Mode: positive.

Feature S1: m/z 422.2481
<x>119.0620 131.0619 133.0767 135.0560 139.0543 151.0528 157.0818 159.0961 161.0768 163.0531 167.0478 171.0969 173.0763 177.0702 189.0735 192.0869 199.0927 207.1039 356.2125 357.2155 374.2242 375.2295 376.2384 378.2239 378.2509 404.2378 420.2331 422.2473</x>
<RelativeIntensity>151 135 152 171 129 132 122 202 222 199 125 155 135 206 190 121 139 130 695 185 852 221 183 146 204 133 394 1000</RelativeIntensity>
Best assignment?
Mass differences fit H2O to 404.2378. No formula scored well. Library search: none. Eluted at 0.4 min.

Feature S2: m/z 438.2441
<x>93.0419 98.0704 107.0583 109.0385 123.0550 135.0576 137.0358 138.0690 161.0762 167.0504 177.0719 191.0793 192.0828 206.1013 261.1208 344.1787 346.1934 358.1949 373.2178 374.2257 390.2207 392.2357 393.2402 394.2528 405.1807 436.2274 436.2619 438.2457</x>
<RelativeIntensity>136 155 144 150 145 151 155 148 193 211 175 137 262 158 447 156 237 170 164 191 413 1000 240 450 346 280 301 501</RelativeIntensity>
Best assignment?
Mass differences fit CO2 to 394.2528. Fragments with one fitting formula: 123.0550 C6H7N2O+. No formula scored well. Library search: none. Eluted at 0.4 min.

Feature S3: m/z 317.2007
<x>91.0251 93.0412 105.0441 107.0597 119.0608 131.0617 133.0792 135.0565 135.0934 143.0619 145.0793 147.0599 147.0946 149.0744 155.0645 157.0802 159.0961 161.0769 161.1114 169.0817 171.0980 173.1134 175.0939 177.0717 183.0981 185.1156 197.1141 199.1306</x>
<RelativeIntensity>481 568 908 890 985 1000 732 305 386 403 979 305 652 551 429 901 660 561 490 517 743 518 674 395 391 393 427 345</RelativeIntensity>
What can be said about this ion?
Fragments with one fitting formula: 119.0608 C7H7N2+, 105.0441 C6H5N2+. No formula scored well. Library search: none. Eluted at 0.4 min.

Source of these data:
Organism or sample type: Sarcophyton glaucum
Instrument: maXis
Latitude and longitude as deposited: 7.21 N, 134.38 E
Material: soft coral tissue, dried
Extract: dichloromethane-methanol (1:1)
Method: C18 reverse phase, ESI positive, maXis
Genotype: clade D
Title: Sarcophyton coral samples from Palau
Accession: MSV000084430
